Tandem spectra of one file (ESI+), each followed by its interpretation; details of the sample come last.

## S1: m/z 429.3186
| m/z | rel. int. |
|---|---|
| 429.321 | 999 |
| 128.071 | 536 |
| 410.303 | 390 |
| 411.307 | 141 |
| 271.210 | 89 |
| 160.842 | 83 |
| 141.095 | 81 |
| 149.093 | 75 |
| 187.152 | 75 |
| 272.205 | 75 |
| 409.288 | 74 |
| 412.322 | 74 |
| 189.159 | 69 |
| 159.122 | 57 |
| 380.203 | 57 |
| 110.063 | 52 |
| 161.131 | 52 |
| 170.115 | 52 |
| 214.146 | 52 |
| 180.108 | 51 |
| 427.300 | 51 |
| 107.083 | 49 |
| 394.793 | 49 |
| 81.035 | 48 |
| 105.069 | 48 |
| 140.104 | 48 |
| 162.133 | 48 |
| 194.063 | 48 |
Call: Fragments with one fitting formula: 128.071 C6H10NO2+, 105.069 C8H9+. Retention 4.1 min.

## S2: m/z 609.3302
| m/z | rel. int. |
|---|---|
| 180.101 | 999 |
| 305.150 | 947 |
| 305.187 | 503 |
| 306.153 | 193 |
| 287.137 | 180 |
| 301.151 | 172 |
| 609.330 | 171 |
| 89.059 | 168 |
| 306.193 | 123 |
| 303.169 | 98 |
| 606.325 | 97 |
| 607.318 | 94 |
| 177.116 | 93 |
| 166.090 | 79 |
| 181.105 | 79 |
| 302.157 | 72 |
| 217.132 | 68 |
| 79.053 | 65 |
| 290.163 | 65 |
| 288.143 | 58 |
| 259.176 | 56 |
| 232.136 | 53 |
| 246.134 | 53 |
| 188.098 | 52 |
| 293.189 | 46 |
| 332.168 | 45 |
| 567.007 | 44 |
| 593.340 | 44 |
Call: Best ion formula, uncertain: C33H45N4O7+. A better scan would help confirm this. Confidence 0.73. Retention 4.1 min.
Candidates for C33H44N4O7 [M+H]+, with the chance of each: 0.19 CCC1=C(C)C(Cc2[nH]c(Cc3[nH]c(CC4NC(=O)C(C)=C4CCO)c(C)c3CCC(=O)O)c(CCC(=O)O)c2C)NC1=O | 0.03 CC=C1C(=O)NC(Cc2[nH]c(Cc3[nH]c(=CC4NC(=O)C(C)C4CC)c(=CO)c3CCC(=O)O)c(CCC(=O)O)c2C)C1C | 0.03 CCC1C(=O)NC(Cc2[nH]c(Cc3[nH]c(C=C4NC(=O)C(C)C4CC)c(C)c3CCC(=O)O)c(CCC(=O)O)c2C)C1=CO | 0.75 none of these
Peaks: 180.101 = C10H14NO2+ | 246.134 = C11H20NO5+ | 259.176 = C11H23N4O3+ | 287.137 = C16H19N2O3+ | 290.163 = C19H20N3+ | 293.189 = C21H25O+ | 301.151 = C12H21N4O5+ | 303.169 = C17H23N2O3+ | 305.150 = C16H21N2O4+ | 305.187 = C17H25N2O3+ | 306.193 = C17H26N2O3+• | 609.330 = C33H45N4O7+ precursor

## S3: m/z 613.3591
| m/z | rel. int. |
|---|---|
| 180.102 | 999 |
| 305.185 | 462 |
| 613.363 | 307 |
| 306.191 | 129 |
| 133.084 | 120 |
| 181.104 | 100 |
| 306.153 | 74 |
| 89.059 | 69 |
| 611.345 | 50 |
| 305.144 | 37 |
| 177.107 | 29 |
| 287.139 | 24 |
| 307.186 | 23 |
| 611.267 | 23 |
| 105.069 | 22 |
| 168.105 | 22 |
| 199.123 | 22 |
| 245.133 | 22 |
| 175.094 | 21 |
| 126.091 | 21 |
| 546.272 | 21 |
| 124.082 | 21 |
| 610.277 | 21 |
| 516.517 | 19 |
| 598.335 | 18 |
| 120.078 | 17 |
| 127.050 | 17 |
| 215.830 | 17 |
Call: Best ion formula, uncertain: C33H49N4O7+. Confidence 0.70. Retention 4.1 min.
Peaks: 180.102 = C10H14NO2+ | 305.185 = C17H25N2O3+ | 613.363 = C33H49N4O7+ precursor

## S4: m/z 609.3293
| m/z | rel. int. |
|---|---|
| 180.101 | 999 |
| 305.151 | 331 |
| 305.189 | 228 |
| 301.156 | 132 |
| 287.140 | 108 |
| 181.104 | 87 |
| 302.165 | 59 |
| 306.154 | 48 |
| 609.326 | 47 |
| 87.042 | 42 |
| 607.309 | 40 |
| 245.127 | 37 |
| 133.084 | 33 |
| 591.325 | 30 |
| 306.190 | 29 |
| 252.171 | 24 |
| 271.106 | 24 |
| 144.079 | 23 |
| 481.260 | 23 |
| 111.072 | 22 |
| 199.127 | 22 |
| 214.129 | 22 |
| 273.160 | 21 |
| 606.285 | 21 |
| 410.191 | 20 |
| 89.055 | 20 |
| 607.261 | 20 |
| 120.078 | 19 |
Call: Best ion formula, uncertain: C33H45N4O7+. Confidence 0.79. Retention 4.1 min.
Candidates for C33H44N4O7 [M+H]+, with the chance of each: 0.13 CCC1=C(C)C(Cc2[nH]c(Cc3[nH]c(CC4NC(=O)C(C)=C4CCO)c(C)c3CCC(=O)O)c(CCC(=O)O)c2C)NC1=O | 0.87 none of these
Peaks: 180.101 = C10H14NO2+ | 287.140 = C16H19N2O3+ | 302.165 = C20H20N3+ | 305.151 = C16H21N2O4+ | 305.189 = C22H25O+ | 609.326 = C33H45N4O7+ precursor

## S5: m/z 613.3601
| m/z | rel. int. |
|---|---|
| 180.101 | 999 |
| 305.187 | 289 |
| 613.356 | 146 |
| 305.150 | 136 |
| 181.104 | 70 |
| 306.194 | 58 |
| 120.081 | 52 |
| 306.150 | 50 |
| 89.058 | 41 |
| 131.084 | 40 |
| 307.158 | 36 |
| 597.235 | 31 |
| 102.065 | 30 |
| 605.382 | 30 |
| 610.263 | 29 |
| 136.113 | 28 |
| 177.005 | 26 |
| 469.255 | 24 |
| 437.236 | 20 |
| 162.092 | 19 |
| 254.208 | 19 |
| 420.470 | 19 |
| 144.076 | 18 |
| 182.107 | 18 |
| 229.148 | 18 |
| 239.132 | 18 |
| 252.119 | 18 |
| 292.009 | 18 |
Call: Best ion formula, uncertain: C33H49N4O7+. Confidence 0.70. Retention 4.1 min.
Peaks: 120.081 = C8H10N+ | 180.101 = C10H14NO2+ | 305.150 = C16H21N2O4+ | 305.187 = C20H23N3+• | 306.150 = C20H20NO2+ | 306.194 = C20H24N3+ | 613.356 = C33H49N4O7+ precursor

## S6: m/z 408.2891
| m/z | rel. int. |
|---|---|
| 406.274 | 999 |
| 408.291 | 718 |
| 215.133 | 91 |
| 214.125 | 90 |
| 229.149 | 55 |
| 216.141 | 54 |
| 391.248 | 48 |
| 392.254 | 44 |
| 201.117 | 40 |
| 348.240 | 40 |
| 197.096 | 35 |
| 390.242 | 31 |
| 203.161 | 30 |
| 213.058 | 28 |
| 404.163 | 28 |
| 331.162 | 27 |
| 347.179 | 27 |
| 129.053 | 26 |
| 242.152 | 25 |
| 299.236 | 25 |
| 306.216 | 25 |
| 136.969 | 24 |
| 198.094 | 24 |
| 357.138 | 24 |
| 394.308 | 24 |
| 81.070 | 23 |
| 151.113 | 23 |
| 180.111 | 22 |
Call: Best ion formula, uncertain: C27H38NO2+. Retention 4.1 min.

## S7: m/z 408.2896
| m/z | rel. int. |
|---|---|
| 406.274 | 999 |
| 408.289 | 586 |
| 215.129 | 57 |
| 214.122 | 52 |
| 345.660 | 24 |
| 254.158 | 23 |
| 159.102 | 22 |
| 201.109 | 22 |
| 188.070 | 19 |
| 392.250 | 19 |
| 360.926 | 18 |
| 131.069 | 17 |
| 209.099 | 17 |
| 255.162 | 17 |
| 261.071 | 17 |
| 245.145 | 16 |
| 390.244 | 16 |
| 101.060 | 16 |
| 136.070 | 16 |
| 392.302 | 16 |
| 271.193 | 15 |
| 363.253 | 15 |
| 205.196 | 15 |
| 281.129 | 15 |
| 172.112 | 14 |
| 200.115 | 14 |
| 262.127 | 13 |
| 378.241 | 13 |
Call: Candidate ion formulas, none certain: C27H38NO2+ 0.69. The first would be C27H37NO2 as [M+H]+. Retention 4.1 min.

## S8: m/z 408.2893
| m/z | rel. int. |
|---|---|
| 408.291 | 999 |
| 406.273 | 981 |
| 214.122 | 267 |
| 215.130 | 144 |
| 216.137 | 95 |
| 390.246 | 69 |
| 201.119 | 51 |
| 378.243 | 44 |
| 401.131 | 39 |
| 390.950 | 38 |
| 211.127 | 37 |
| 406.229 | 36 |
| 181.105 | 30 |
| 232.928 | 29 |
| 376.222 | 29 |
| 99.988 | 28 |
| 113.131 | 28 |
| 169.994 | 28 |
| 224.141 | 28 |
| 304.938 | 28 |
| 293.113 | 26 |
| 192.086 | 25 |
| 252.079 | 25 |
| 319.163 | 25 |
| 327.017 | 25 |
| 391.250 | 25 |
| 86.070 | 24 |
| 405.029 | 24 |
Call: Best ion formula, uncertain: C27H38NO2+. Retention 4.2 min.

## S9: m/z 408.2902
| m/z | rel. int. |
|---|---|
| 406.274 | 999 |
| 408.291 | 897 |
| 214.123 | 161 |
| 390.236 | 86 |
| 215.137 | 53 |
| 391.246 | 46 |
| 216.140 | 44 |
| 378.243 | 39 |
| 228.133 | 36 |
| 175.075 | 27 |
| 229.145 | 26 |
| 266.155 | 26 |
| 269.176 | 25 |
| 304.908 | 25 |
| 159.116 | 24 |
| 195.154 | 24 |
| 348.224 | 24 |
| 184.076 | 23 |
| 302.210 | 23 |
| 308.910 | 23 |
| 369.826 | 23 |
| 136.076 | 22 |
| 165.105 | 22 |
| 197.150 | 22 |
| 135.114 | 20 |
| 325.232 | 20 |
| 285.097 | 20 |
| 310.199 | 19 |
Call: Candidate ion formulas, none certain: C27H38NO2+ 0.74. The first would be C27H37NO2 as [M+H]+. Retention 4.2 min.

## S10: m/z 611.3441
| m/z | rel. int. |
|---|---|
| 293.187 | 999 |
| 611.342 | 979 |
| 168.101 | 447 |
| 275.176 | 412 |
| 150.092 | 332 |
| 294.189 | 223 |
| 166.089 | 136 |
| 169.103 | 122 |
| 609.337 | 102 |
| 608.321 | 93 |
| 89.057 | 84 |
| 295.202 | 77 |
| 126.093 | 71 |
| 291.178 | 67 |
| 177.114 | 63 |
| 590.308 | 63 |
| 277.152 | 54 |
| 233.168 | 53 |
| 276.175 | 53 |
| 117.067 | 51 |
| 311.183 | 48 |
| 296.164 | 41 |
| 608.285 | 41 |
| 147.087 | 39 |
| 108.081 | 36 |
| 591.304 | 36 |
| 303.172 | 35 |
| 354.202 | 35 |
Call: C33H47N4O7+; most likely C33H46N4O7 as [M+H]+. No structure assigned. A better scan would help confirm this. Confidence 0.74. Retention 4.2 min.
Peaks: 117.067 = C4H9N2O2+ | 150.092 = C9H12NO+ | 168.101 = C9H14NO2+ | 275.176 = C16H23N2O2+ | 276.175 = C20H22N+ | 277.152 = C15H21N2O3+ | 293.187 = C16H25N2O3+ | 295.202 = C16H27N2O3+ | 296.164 = C19H22NO2+

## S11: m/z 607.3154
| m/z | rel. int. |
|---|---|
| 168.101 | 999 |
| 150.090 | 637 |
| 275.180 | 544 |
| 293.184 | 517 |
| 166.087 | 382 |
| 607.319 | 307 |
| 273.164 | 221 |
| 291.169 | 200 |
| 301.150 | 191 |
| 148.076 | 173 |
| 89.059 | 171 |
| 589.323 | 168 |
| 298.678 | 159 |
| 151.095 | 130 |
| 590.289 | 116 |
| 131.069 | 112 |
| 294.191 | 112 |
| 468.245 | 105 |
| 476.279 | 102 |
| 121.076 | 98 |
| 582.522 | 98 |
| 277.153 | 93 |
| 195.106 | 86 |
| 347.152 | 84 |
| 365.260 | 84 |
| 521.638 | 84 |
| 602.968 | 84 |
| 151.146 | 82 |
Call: C33H43N4O7+; most likely C33H42N4O7 as [M+H]+. No structure assigned. A better scan would help confirm this. Confidence 0.72. Retention 4.2 min.
Peaks: 121.076 = C7H9N2+ | 131.069 = C6H11O3+ | 148.076 = C9H10NO+ | 150.090 = C9H12NO+ | 166.087 = C9H12NO2+ | 168.101 = C9H14NO2+ | 273.164 = C21H21+ | 275.180 = C21H23+ | 277.153 = C15H21N2O3+ | 291.169 = C16H23N2O3+ | 293.184 = C16H25N2O3+ | 294.191 = C13H28NO6+ | 301.150 = C12H21N4O5+ | 365.260 = C24H33N2O+ | 476.279 = C30H38NO4+ loss of C3H5N3O3 | 590.289 = C33H40N3O7+ loss of NH3

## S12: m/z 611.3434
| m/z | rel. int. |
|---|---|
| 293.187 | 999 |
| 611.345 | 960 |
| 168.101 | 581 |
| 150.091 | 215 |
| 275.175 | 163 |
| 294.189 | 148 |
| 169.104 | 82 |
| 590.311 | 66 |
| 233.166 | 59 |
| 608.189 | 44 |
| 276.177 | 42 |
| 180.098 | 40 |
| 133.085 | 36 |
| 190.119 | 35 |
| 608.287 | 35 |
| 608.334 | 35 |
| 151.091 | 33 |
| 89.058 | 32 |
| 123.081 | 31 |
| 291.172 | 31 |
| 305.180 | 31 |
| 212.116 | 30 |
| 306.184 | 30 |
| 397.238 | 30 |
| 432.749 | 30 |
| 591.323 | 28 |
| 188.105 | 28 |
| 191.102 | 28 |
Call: C33H47N4O7+; most likely C33H46N4O7 as [M+H]+. No structure assigned. A better scan would help confirm this. Confidence 0.77. Retention 4.2 min.
Peaks: 150.091 = C9H12NO+ | 168.101 = C9H14NO2+ | 233.166 = C14H21N2O+ | 275.175 = C16H23N2O2+ | 293.187 = C16H25N2O3+ | 611.345 = C33H47N4O7+ precursor

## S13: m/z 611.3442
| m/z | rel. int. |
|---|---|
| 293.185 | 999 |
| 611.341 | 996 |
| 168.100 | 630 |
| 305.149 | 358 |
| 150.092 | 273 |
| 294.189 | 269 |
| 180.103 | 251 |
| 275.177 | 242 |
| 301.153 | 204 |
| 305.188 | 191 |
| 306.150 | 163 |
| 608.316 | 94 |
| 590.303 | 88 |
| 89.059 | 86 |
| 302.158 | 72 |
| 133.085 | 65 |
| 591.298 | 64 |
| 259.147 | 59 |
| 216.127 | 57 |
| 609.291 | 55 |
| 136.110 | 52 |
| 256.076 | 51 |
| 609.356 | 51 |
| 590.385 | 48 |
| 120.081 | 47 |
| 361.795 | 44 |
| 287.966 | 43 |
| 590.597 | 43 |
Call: C33H47N4O7+; most likely C33H46N4O7 as [M+H]+. No structure assigned. Class: Tetrapyrroles and derivatives. A better scan would help confirm this. Confidence 0.79. Retention 4.2 min.
Peaks: 120.081 = C8H10N+ | 168.100 = C7H12N4O+• | 256.076 = C18H10NO+ | 259.147 = C20H19+ | 293.185 = C16H25N2O3+ | 301.153 = C17H21N2O3+ | 305.149 = C16H21N2O4+ | 305.188 = C22H25O+ | 611.341 = C33H47N4O7+ precursor

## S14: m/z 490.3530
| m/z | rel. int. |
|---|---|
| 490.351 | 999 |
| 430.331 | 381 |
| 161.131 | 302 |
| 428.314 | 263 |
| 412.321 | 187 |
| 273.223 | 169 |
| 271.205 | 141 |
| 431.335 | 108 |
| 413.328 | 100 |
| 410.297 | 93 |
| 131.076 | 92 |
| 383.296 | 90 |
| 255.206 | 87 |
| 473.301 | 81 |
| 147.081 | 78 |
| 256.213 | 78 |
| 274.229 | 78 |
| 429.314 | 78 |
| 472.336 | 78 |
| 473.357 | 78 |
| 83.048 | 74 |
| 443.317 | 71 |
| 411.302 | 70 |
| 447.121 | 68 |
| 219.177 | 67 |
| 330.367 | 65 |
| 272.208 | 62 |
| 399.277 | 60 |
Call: Composition C29H48NO5+; not identified further. Retention 4.2 min.

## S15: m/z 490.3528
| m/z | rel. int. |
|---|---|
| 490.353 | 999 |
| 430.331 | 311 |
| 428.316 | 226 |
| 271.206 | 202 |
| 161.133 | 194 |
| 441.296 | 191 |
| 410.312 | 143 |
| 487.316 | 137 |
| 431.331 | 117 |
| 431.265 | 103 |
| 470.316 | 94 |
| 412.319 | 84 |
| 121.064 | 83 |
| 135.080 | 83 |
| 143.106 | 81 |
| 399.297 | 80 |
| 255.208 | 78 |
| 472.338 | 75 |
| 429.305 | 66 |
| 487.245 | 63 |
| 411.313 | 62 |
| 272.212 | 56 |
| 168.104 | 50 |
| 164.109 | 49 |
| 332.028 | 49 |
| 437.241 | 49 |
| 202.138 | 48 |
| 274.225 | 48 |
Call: Best ion formula, uncertain: C29H48NO5+. Class: Steroids and steroid derivatives. Confidence 0.89. Retention 4.2 min.
Peaks: 121.064 = C8H9O+ | 135.080 = C9H11O+ | 143.106 = C8H15O2+ | 161.133 = C12H17+ | 271.206 = C19H27O+ | 412.319 = C27H42NO2+ loss of C2H6O3 | 428.316 = C27H42NO3+ loss of C2H6O2 | 430.331 = C27H44NO3+ loss of C2H4O2 | 441.296 = C28H41O4+ loss of CH7NO | 490.353 = C29H48NO5+ precursor

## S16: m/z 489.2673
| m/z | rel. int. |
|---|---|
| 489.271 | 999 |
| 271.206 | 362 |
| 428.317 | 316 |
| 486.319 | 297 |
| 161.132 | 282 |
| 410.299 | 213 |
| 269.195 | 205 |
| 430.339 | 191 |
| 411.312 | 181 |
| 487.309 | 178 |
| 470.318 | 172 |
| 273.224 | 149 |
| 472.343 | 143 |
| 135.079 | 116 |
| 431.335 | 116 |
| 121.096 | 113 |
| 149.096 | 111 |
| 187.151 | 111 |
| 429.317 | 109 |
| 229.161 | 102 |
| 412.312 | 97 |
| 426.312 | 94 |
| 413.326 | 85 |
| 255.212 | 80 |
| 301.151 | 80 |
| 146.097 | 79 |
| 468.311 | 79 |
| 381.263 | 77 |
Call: Fragments with one fitting formula: 161.132 C12H17+, 121.096 C4H13N2O2+. Retention 4.3 min.

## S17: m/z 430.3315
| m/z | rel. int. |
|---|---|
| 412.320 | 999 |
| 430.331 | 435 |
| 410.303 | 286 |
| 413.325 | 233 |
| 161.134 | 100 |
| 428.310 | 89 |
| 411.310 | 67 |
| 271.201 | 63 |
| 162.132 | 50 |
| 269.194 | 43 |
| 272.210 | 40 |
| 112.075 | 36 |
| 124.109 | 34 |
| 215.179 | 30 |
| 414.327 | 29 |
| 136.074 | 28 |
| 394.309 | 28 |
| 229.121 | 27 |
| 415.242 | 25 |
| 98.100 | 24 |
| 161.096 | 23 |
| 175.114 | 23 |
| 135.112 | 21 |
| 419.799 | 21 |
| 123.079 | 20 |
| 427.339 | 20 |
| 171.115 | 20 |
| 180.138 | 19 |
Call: Composition C27H44NO3+; not identified further. A better scan would help confirm this. Confidence 0.95. Retention 4.3 min.
Peaks: 412.320 = C27H42NO2+ loss of H2O | 430.331 = C27H44NO3+ precursor

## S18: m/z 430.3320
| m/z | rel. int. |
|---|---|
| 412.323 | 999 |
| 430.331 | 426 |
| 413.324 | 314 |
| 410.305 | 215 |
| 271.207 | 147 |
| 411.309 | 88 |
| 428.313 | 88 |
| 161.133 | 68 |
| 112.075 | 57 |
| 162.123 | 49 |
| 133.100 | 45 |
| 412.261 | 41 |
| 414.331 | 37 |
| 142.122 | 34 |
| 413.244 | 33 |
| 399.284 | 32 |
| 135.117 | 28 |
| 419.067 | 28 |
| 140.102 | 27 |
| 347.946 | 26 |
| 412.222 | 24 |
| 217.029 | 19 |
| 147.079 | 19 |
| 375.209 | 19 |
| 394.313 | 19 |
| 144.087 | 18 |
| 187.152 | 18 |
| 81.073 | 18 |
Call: Composition C27H44NO3+; not identified further. A better scan would help confirm this. Retention 4.3 min.

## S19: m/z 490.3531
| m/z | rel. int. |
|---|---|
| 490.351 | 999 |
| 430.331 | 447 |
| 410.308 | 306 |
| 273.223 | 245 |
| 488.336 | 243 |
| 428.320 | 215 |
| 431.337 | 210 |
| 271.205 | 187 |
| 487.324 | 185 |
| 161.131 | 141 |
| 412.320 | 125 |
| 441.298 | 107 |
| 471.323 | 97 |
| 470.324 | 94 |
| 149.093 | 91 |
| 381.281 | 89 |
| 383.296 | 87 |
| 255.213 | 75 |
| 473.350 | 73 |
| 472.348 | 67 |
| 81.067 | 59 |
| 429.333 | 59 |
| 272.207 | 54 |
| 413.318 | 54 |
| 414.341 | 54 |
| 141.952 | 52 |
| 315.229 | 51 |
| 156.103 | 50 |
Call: C29H48NO5+; most likely C29H47NO5 as [M+H]+. No structure assigned. Retention 4.4 min.

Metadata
Sample origin: Homo sapiens
Mass spectrometer: maXis impact HD
Run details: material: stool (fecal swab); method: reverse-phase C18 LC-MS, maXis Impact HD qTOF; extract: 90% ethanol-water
Data set: American Gut Phase 1 - Metabolomics
